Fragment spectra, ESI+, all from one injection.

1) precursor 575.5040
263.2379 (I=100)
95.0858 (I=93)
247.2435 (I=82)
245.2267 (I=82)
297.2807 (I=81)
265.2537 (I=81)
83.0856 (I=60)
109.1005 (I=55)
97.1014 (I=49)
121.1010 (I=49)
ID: Ion formula probably C37H67O4+. Estimated probability 0.63. RT = 585 s.
Peaks:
  83.0856 C6H11+
  95.0858 C7H11+
  97.1014 C7H13+
  109.1005 C8H13+
  121.1010 C9H13+
  245.2267 C18H29+
  247.2435 C18H31+
  263.2379 C18H31O+
  265.2537 C18H33O+
  297.2807 C19H37O2+

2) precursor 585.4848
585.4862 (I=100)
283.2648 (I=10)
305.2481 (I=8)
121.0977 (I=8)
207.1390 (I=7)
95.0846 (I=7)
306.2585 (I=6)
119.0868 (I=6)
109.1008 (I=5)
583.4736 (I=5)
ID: Ion formula probably C36H66NaO4+. Another ion of the same compound would help confirm this. RT = 598 s

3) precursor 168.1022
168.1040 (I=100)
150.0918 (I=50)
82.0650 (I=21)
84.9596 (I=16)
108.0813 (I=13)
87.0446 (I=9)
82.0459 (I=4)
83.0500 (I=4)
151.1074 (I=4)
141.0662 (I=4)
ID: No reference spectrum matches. Formula: undetermined. Losses from the precursor: H2O to 150.0918, C2H4O2 to 108.0813. Fragments with one fitting formula: 150.0918 C9H12NO+, 108.0813 C7H10N+, 87.0446 C4H7O2+, 83.0500 C5H7O+, 82.0650 C5H8N+. RT = 188 s

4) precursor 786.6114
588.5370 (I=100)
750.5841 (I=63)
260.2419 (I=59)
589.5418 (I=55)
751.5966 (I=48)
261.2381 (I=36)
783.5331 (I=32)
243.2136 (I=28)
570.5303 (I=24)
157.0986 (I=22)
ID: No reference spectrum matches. Formula: undetermined. RT = 498 s

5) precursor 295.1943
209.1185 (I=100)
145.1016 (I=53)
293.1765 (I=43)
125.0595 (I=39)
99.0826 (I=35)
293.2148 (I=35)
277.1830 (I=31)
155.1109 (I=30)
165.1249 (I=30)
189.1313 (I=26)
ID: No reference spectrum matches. Formula: undetermined. Losses from the precursor: H2O to 277.1830. Fragments with one fitting formula: 145.1016 C11H13+. RT = 203 s

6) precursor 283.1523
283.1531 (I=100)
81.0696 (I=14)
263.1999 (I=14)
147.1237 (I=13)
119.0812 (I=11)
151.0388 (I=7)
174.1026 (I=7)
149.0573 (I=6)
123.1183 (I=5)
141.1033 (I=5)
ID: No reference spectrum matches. Formula: undetermined. Fragments with one fitting formula: 174.1026 C10H12N3+, 147.1237 C5H15N4O+, 119.0812 C4H11N2O2+, 81.0696 C6H9+. RT = 297 s

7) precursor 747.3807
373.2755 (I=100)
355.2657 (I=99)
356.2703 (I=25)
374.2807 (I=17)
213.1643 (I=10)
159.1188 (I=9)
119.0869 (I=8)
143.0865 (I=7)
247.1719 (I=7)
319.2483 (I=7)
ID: Likely formula C36H58O16 ([M+H]+, ion C36H59O16+). RT = 198 s

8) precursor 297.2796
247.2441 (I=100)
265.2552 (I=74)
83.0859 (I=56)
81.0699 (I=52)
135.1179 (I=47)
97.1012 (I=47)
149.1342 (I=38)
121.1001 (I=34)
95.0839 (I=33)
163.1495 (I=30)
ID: Composition C19H37O2+; not identified further. A better scan would help confirm this. RT = 558 s

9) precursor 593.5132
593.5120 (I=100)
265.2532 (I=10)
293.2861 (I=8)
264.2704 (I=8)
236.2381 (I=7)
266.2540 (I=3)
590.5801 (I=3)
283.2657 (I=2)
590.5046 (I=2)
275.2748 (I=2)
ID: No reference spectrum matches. Formula: undetermined. RT = 595 s

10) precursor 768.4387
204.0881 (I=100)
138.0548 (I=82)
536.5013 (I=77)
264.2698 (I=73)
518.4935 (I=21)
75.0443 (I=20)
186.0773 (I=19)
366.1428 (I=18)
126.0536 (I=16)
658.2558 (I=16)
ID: Likely formula C36H65NO16 ([M+H]+, ion C36H66NO16+). RT = 444 s

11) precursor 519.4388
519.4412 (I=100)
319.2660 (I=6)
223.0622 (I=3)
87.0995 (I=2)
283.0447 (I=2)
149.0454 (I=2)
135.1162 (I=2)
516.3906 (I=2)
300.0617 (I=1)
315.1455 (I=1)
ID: Composition C31H60NaO4+; not identified further. Another ion of the same compound would help confirm this. RT = 552 s

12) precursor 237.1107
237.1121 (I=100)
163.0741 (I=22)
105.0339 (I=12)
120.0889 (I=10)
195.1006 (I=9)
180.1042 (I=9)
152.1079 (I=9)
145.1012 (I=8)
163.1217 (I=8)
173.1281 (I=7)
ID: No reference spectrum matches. Formula: undetermined. Losses from the precursor: C2H2O to 195.1006. Fragments with one fitting formula: 145.1012 C11H13+. RT = 194 s

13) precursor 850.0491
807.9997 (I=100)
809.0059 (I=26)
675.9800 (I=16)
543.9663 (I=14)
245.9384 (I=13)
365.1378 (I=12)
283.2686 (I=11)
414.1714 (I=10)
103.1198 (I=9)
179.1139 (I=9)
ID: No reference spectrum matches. Formula: undetermined. Losses from the precursor: C3H6 to 807.9997. RT = 504 s

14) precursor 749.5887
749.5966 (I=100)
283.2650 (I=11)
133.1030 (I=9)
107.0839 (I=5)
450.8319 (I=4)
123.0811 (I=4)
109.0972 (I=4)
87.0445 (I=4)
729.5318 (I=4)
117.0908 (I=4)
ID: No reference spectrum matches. Formula: undetermined. Fragments with one fitting formula: 123.0811 C8H11O+, 87.0445 C4H7O2+. RT = 516 s

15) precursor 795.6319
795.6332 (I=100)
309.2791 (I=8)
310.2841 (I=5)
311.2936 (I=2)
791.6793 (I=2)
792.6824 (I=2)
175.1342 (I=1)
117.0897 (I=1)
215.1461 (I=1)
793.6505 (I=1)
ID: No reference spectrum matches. Formula: undetermined. RT = 586 s

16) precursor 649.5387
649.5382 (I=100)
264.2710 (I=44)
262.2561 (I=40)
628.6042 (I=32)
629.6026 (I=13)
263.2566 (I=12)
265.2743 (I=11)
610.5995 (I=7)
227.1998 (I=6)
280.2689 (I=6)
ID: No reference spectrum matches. Formula: undetermined. RT = 560 s

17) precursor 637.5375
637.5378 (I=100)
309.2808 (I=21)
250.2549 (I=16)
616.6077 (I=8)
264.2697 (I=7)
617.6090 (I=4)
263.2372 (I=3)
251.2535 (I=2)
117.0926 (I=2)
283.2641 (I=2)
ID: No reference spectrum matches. Formula: undetermined. RT = 590 s

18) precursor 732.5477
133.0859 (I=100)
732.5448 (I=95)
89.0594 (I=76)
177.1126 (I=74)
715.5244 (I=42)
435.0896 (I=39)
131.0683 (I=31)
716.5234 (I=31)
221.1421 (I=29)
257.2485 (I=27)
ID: Ion formula probably C36H78NO13+. RT = 331 s

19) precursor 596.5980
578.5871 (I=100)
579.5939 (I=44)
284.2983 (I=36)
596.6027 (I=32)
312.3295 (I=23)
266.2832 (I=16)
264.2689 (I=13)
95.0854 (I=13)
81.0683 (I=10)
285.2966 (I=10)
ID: Tentatively the lipid Cer 38:0;O2 (C38H77NO3, [M+H]+). A better scan would help confirm this. Estimated probability 0.69. RT = 579 s.
Peaks:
  95.0854 C7H11+
  264.2689 C18H34N+
  578.5871 C38H76NO2+ (H2O lost)
  596.6027 precursor

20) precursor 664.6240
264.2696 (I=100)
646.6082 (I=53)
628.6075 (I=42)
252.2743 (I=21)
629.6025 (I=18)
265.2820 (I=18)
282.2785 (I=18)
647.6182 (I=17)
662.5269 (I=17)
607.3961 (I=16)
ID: Probably Cer 42:2;O3, C42H81NO4, as [M+H]+. RT = 567 s

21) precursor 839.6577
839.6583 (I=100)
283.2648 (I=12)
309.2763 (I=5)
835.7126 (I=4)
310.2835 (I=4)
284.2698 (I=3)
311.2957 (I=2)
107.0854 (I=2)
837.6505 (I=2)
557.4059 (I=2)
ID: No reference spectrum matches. Formula: undetermined. Fragments with one fitting formula: 107.0854 C8H11+. RT = 546 s

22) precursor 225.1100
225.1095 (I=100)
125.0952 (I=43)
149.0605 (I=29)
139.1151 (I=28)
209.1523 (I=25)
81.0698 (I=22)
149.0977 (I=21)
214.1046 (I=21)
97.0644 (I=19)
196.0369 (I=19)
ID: Composition C10H18NaO4+; not identified further. Another ion of the same compound would help confirm this. RT = 202 s

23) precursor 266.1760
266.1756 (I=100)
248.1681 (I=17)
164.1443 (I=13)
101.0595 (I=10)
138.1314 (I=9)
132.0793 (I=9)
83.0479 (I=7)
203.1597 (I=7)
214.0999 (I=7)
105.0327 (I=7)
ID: Likely formula C15H23NO3 ([M+H]+, ion C15H24NO3+). RT = 252 s

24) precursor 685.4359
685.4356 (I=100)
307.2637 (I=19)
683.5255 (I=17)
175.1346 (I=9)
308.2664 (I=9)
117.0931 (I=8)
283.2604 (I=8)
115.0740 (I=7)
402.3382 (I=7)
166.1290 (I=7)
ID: Ion formula probably C42H63NaO4P+. Another ion of the same compound would help confirm this. RT = 537 s

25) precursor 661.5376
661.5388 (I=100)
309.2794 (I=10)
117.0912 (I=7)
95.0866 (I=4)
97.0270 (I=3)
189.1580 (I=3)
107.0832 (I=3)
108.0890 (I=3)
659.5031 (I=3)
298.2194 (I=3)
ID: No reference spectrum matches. Formula: undetermined. Fragments with one fitting formula: 117.0912 C6H13O2+. RT = 520 s

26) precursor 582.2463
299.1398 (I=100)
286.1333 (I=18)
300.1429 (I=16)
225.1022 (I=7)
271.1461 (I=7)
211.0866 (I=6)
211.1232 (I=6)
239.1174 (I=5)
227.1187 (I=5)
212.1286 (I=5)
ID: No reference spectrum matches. Candidate ion formulas, none certain: C30H36N3O9+ (score 0.14, explains 95%). RT = 470 s

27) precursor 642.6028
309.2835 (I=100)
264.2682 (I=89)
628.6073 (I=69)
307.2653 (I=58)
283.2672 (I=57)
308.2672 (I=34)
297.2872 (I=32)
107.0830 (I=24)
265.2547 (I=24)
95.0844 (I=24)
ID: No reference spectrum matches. Formula: undetermined. RT = 530 s

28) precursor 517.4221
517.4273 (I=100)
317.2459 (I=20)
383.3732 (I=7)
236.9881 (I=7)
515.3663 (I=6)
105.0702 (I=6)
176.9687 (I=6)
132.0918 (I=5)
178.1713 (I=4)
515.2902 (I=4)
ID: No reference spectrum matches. Formula: undetermined. Fragments with one fitting formula: 105.0702 C8H9+. RT = 459 s

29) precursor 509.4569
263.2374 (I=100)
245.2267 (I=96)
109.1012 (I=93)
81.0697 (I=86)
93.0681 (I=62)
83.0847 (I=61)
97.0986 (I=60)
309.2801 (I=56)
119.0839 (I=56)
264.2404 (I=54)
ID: Ion formula probably C32H61O4+. Estimated probability 0.86. RT = 537 s.
Peaks:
  81.0697 C6H9+
  83.0847 C6H11+
  109.1012 C8H13+
  245.2267 C18H29+
  263.2374 C18H31O+
  309.2801 C20H37O2+

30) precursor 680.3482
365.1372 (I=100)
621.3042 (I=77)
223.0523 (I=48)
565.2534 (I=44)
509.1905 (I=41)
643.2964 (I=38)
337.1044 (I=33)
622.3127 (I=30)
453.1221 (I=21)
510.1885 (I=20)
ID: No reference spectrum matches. Formula: undetermined. RT = 491 s

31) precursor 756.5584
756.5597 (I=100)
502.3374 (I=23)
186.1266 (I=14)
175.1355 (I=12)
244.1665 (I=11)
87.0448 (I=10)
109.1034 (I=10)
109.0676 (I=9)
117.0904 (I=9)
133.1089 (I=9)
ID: Ion formula probably C40H79NNaO10+. Another ion of the same compound would help confirm this. RT = 495 s

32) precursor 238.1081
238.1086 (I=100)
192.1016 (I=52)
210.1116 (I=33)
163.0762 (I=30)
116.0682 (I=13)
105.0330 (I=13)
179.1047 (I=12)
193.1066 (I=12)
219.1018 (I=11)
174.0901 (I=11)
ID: Composition C12H16NO4+; not identified further. RT = 182 s

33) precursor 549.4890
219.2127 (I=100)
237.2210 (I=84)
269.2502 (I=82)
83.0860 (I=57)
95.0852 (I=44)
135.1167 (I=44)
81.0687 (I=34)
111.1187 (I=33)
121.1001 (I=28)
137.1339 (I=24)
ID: Ion formula probably C35H65O4+. RT = 570 s

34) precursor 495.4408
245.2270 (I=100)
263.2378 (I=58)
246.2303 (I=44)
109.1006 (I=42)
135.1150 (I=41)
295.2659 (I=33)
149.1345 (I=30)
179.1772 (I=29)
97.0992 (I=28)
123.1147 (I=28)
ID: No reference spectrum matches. Formula: undetermined. RT = 462 s

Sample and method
Sample origin: Homo sapiens
MS platform: maXis
Preparation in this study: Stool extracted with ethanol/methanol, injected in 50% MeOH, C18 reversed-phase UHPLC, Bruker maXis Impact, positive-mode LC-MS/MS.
Recent antibiotic use: <1 month
Extract: ethanol extraction
Clinical group: rotavirus vaccine non-responder
Material: stool
Dataset: CMI - UVA Fecal Metabolomics 10.11.2018
